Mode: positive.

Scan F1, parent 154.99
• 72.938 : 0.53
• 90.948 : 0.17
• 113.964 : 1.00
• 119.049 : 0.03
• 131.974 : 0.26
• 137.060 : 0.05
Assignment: Reads as inorganic or metal-containing ion. (p = 0.80). Observed at 7.9 min.

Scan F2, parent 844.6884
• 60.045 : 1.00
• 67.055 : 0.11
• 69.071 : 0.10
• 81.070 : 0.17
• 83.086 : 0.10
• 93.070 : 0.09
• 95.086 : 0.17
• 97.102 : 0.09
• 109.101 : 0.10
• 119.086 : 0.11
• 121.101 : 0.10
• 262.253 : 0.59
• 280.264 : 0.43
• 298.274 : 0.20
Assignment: Low-mass fragments fit 119.086 C9H11+, 109.101 C8H13+, 97.102 C7H13+, 95.086 C7H11+, 93.070 C7H9+, 83.086 C6H11+, 81.070 C6H9+, 69.071 C5H9+. Observed at 7.9 min.

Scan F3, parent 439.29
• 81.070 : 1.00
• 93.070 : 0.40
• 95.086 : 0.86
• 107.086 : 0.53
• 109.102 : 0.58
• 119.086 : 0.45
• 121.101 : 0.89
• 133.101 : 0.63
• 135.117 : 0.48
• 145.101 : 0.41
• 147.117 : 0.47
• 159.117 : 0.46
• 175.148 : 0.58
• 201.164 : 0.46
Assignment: Low-mass fragments fit 159.117 C12H15+, 147.117 C11H15+, 145.101 C11H13+, 135.117 C10H15+, 133.101 C10H13+, 119.086 C9H11+, 109.102 C8H13+, 107.086 C8H11+, 95.086 C7H11+, 93.070 C7H9+, 81.070 C6H9+. Observed at 7.9 min.

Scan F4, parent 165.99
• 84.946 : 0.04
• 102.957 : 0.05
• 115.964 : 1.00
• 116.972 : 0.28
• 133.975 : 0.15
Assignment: Reads as inorganic or metal-containing ion. (p = 0.80). Observed at 7.9 min.

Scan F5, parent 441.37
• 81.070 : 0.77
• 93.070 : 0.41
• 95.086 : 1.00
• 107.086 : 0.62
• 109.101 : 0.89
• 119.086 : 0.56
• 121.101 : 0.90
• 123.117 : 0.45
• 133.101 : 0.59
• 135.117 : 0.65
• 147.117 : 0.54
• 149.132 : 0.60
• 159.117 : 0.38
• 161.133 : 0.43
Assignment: Low-mass fragments fit 161.133 C12H17+, 159.117 C12H15+, 149.132 C11H17+, 147.117 C11H15+, 135.117 C10H15+, 133.101 C10H13+, 123.117 C9H15+, 119.086 C9H11+, 109.101 C8H13+, 107.086 C8H11+, 95.086 C7H11+, 93.070 C7H9+, 81.070 C6H9+. Observed at 7.9 min.

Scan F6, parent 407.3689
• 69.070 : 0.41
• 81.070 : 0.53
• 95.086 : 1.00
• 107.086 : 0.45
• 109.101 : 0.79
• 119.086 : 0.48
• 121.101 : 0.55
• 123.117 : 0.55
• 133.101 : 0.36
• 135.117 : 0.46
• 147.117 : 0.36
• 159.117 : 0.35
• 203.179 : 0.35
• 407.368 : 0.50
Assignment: Low-mass fragments fit 159.117 C12H15+, 147.117 C11H15+, 135.117 C10H15+, 133.101 C10H13+, 123.117 C9H15+, 119.086 C9H11+, 109.101 C8H13+, 107.086 C8H11+, 95.086 C7H11+, 81.070 C6H9+, 69.070 C5H9+. Observed at 7.9 min.

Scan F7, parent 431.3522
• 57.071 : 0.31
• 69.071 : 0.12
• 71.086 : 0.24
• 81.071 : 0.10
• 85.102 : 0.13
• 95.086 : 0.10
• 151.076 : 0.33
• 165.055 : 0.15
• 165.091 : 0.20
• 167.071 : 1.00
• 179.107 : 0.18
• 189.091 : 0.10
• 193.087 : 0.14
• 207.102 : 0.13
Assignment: Low-mass fragments fit 167.071 C9H11O3+, 165.091 C10H13O2+, 151.076 C9H11O2+, 95.086 C7H11+, 85.102 C6H13+. Observed at 7.9 min.

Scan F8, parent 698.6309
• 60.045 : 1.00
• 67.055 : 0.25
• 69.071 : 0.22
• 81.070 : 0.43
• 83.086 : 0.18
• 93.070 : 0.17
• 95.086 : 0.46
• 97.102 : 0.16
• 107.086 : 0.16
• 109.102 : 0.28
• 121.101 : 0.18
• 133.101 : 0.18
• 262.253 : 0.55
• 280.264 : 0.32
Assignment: Low-mass fragments fit 133.101 C10H13+, 109.102 C8H13+, 107.086 C8H11+, 97.102 C7H13+, 95.086 C7H11+, 93.070 C7H9+, 83.086 C6H11+, 81.070 C6H9+. Observed at 7.9 min.

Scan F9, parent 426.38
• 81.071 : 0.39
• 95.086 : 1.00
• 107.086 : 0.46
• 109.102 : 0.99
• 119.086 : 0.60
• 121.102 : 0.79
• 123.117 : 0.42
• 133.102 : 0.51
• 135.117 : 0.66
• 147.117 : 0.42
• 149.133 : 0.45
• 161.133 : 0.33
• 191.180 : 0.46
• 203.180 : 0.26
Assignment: Low-mass fragments fit 161.133 C12H17+, 149.133 C11H17+, 147.117 C11H15+, 135.117 C10H15+, 133.102 C10H13+, 123.117 C9H15+, 119.086 C9H11+, 109.102 C8H13+, 107.086 C8H11+, 95.086 C7H11+. Observed at 7.9 min.

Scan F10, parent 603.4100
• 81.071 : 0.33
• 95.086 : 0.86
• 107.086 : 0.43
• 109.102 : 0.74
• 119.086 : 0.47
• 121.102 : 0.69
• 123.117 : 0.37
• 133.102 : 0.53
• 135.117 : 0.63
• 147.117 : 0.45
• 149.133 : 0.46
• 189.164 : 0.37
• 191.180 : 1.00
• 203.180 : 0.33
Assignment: Low-mass fragments fit 149.133 C11H17+, 147.117 C11H15+, 135.117 C10H15+, 133.102 C10H13+, 123.117 C9H15+, 119.086 C9H11+, 109.102 C8H13+, 107.086 C8H11+, 95.086 C7H11+. Observed at 8.0 min.

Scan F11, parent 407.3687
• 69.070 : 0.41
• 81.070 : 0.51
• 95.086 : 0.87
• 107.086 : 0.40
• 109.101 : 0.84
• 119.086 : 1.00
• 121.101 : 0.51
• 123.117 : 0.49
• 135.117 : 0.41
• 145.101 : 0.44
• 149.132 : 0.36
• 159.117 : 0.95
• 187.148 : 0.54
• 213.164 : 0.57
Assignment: Low-mass fragments fit 159.117 C12H15+, 149.132 C11H17+, 145.101 C11H13+, 135.117 C10H15+, 123.117 C9H15+, 119.086 C9H11+, 109.101 C8H13+, 107.086 C8H11+, 95.086 C7H11+, 81.070 C6H9+, 69.070 C5H9+. Observed at 8.0 min.

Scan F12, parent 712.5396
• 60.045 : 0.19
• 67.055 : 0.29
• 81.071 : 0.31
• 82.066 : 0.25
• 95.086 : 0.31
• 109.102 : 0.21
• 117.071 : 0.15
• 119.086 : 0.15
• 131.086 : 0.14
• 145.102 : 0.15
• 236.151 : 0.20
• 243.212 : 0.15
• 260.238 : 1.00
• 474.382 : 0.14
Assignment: Low-mass fragments fit 145.102 C11H13+, 131.086 C10H11+, 119.086 C9H11+. Observed at 8.0 min.

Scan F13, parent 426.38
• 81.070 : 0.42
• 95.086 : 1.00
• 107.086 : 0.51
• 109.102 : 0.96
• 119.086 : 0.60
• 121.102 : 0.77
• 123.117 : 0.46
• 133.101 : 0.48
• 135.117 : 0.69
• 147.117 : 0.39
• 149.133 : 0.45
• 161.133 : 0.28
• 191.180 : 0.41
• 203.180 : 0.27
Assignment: Low-mass fragments fit 161.133 C12H17+, 149.133 C11H17+, 147.117 C11H15+, 135.117 C10H15+, 133.101 C10H13+, 123.117 C9H15+, 119.086 C9H11+, 109.102 C8H13+, 107.086 C8H11+, 95.086 C7H11+, 81.070 C6H9+. Observed at 8.0 min.

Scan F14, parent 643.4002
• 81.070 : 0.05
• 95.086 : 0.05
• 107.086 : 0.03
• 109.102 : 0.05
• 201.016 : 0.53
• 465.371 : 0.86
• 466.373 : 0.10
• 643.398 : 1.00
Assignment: Low-mass fragments fit 109.102 C8H13+, 95.086 C7H11+, 81.070 C6H9+. Observed at 8.0 min.

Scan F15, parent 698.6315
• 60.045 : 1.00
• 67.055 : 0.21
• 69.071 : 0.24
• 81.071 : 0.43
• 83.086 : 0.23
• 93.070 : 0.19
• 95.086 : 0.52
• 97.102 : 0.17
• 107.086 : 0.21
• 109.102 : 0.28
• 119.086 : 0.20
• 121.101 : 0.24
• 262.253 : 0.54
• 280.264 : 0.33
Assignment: Low-mass fragments fit 119.086 C9H11+, 109.102 C8H13+, 107.086 C8H11+, 97.102 C7H13+, 95.086 C7H11+, 93.070 C7H9+, 83.086 C6H11+, 81.071 C6H9+. Observed at 8.0 min.

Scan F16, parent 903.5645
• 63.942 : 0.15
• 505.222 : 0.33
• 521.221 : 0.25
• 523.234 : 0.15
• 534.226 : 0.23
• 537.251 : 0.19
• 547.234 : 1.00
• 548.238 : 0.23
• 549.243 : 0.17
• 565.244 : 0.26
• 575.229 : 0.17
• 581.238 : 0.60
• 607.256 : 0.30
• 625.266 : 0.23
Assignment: Not annotated. Observed at 8.0 min.

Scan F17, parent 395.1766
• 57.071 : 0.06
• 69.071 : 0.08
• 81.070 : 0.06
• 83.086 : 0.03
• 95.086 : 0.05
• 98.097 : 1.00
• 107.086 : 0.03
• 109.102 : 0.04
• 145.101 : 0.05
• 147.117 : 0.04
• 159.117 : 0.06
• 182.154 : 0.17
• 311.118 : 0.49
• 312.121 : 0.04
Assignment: Low-mass fragments fit 159.117 C12H15+, 145.101 C11H13+, 98.097 C6H12N+, 95.086 C7H11+, 81.070 C6H9+. Observed at 8.0 min.

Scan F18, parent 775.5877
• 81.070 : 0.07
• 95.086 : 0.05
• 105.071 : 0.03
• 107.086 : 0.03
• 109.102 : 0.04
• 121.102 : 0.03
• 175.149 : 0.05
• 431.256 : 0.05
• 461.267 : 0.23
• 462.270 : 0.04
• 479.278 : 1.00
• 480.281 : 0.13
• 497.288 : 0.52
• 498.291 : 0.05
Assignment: Low-mass fragments fit 95.086 C7H11+, 81.070 C6H9+. Observed at 8.0 min.

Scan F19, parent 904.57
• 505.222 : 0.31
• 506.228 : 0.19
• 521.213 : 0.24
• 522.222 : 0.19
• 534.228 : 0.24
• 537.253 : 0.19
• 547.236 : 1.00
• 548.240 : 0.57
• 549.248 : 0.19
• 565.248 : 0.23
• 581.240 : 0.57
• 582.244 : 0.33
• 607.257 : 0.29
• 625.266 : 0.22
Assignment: No annotation. Observed at 8.0 min.

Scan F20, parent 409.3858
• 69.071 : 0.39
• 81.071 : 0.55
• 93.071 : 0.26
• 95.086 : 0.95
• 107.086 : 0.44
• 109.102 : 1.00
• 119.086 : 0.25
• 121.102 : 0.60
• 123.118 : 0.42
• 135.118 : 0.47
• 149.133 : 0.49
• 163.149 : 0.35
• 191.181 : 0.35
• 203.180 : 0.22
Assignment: Low-mass fragments fit 163.149 C12H19+, 135.118 C10H15+. Observed at 8.0 min.

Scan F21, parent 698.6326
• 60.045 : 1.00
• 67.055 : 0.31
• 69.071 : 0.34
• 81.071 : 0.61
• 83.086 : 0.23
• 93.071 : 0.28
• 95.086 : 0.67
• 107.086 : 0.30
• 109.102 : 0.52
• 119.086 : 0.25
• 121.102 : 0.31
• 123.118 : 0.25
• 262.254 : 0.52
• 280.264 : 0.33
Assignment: Low-mass fragments fit 123.118 C9H15+, 119.086 C9H11+, 109.102 C8H13+, 107.086 C8H11+, 95.086 C7H11+. Observed at 8.1 min.

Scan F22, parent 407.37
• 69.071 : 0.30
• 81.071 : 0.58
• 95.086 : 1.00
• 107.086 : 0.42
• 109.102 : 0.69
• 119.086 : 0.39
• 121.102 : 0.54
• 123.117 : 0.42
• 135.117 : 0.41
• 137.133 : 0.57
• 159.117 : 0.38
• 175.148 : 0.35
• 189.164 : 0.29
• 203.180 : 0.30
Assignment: Low-mass fragments fit 159.117 C12H15+, 137.133 C10H17+, 135.117 C10H15+, 123.117 C9H15+, 119.086 C9H11+, 109.102 C8H13+, 107.086 C8H11+, 95.086 C7H11+. Observed at 8.1 min.

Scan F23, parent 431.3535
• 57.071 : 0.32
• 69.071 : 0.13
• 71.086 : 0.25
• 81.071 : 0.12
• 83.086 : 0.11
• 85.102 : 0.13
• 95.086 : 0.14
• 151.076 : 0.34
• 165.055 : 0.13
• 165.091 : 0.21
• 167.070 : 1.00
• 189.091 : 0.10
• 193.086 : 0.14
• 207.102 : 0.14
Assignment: Low-mass fragments fit 95.086 C7H11+, 85.102 C6H13+, 83.086 C6H11+, 81.071 C6H9+. Observed at 8.1 min.

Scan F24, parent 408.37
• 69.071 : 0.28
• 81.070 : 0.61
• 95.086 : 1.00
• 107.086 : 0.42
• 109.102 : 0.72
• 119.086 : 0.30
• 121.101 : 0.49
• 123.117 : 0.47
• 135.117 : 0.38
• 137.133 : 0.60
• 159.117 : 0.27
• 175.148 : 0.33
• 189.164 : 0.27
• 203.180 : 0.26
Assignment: Best ion formula, uncertain: C30H47+. What was isolated is the M+1 isotope of that ion. (p = 0.70). Observed at 8.1 min.

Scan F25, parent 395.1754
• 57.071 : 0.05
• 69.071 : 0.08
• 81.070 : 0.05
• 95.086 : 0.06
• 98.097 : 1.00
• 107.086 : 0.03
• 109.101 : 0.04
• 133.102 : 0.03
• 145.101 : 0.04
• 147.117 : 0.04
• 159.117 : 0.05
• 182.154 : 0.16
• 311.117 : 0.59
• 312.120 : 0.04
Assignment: Low-mass fragments fit 98.097 C6H12N+, 95.086 C7H11+, 81.070 C6H9+, 69.071 C5H9+. Observed at 8.1 min.

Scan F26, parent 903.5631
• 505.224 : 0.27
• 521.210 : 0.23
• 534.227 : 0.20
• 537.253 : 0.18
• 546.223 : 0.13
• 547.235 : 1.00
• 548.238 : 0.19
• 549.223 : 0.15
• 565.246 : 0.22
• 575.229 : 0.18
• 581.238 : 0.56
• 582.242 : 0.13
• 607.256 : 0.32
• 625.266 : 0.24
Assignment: Unassigned. Observed at 8.1 min.

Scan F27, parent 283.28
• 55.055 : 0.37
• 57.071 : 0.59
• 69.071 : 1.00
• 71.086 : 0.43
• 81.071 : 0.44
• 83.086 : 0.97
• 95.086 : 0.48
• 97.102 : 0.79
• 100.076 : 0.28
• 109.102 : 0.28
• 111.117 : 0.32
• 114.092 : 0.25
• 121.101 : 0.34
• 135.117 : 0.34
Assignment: Low-mass fragments fit 83.086 C6H11+, 81.071 C6H9+. Observed at 8.1 min.

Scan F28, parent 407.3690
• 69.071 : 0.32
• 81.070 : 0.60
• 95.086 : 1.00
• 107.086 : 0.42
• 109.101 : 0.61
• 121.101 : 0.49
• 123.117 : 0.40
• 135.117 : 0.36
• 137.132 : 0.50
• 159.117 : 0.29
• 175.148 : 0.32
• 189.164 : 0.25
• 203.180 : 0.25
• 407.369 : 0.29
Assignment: Low-mass fragments fit 159.117 C12H15+, 137.132 C10H17+, 135.117 C10H15+, 123.117 C9H15+, 109.101 C8H13+, 107.086 C8H11+, 95.086 C7H11+, 81.070 C6H9+. Observed at 8.1 min.

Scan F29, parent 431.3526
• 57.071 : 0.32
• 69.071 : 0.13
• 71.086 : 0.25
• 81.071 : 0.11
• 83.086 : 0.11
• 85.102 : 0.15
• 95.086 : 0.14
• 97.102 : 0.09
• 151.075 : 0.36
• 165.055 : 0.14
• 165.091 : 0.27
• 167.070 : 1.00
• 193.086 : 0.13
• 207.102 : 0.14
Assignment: Low-mass fragments fit 97.102 C7H13+, 95.086 C7H11+, 85.102 C6H13+, 83.086 C6H11+, 81.071 C6H9+, 71.086 C5H11+. Observed at 8.1 min.

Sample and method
Sample origin: Euphorbiaceae
MS platform: Q-Exactive Plus
Preparation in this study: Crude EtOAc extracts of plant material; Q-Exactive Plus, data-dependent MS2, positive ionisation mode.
Method: Q-Exactive Plus, ddMS2, positive mode
Material: plant crude extract
Extract: ethyl acetate
Setting: New Caledonia
Dataset: New Caledonian Euphorbiaceae part1
